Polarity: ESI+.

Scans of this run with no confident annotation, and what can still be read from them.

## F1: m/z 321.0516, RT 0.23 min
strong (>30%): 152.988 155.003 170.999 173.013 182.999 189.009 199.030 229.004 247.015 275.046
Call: Neutral losses: CH2O2 to 275.046, C5H8O4 to 189.009. Formula: undetermined. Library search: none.

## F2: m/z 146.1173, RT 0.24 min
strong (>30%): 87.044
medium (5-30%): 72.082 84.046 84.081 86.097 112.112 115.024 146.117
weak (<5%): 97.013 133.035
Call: Ion formula C7H16NO2+; adduct and structure open. A better scan would help confirm this. Estimated probability 0.96.
Peak assignments: 84.081 C5H10N+ (C2H6O2 lost); 86.097 C5H12N+ (C2H4O2 lost); 87.044 C4H7O2+ (C3H9N lost); 146.117 C7H16NO2+ (precursor)

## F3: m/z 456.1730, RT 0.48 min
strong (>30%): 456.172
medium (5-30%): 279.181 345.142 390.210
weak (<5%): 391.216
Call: Ion formula probably C17H31N5NaO4S2+. Another ion of the same compound would help confirm this. Estimated probability 0.75.
Peak assignments: 345.142 C14H25N4O2S2+; 390.210 C17H29N5NaO4+ (H2S2 lost); 456.172 C17H31N5NaO4S2+ (precursor)

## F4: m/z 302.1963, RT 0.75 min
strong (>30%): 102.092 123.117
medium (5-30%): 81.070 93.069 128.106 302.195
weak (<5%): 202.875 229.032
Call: Tentatively CC1(C)CC(OC(=O)CCC(=O)O)CC(C)(C)N1CCO (C15H27NO5, [M+H]+). Estimated probability 0.64.
Candidates for C15H27NO5 [M+H]+, with the chance of each: CC1(C)CC(OC(=O)CCC(=O)O)CC(C)(C)N1CCO: 0.64; CC1(C)CC(O)CC(C)(C)N1CCOC(=O)CCC(=O)O: 0.05; CCON1C(C)(C)CC(OC(=O)CCC(=O)O)CC1(C)C: 0.04; CC(O)N1C(C)(C)CC(OC(=O)CCC(=O)O)CC1(C)C: 0.03; none of these: 0.24
Peak assignments: 81.070 C6H9+; 93.069 C7H9+; 102.092 C5H12NO+; 123.117 C9H15+; 128.106 C7H14NO+; 302.195 C15H28NO5+ (precursor)

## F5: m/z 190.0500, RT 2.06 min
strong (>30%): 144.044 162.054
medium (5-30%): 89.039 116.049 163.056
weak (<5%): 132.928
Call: [M+H]+ of C10H7NO3, probably Kynurenic acid, O=C(O)c1cc(=O)c2ccccc2[nH]1. Estimated probability 0.78.
Candidates for C10H7NO3 [M+H]+, with the chance of each: Kynurenic acid, O=C(O)c1cc(=O)c2ccccc2[nH]1: 0.78; 8-hydroxy-2-quinolinecarboxylic acid, O=C(O)c1ccc2cccc(O)c2n1: 0.05; none of these: 0.17
Peak assignments: 89.039 C7H5+; 116.049 C8H6N+ (C2H2O3 lost); 144.044 C9H6NO+ (CH2O2 lost); 162.054 C9H8NO2+ (CO lost)

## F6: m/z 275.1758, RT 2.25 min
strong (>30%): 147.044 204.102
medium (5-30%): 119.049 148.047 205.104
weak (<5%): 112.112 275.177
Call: [M+H]+ of C16H22N2O2, probably O=C(C=Cc1ccc(O)cc1)NCCCN1CCCC1. Class: Cinnamic acids and derivatives. Estimated probability 0.74.
Candidates for C16H22N2O2 [M+H]+, with the chance of each: O=C(C=Cc1ccc(O)cc1)NCCCN1CCCC1: 0.74; none of these: 0.26
Peak assignments: 119.049 C8H7O+ (piece *C=Cc1ccc(O)cc1); 147.044 C9H7O2+ coumaroyl acylium; 204.102 C12H14NO2+ (piece *CCCNC(=O)C=Cc1ccc(O)cc1); 275.177 C16H23N2O2+ (precursor)

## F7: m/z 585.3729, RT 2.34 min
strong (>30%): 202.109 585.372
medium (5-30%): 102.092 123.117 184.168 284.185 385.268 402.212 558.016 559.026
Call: Fragments with one fitting formula: 123.117 C9H15+, 102.092 C5H12NO+. Formula: undetermined. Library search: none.

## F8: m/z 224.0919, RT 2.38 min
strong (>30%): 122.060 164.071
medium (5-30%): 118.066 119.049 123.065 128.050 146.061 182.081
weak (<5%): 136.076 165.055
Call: Ion formula probably C11H14NO4+. The call may need more than this one scan. Estimated probability 0.67.
Peak assignments: 119.049 C8H7O+; 122.060 C7H8NO+; 128.050 C9H6N+ (C2H8O4 lost); 136.076 C8H10NO+ (C3H4O3 lost); 146.061 C9H8NO+ (C2H6O3 lost); 164.071 C9H10NO2+ (C2H4O2 lost); 165.055 C9H9O3+ (C2H5NO lost); 182.081 C9H12NO3+ (C2H2O lost)
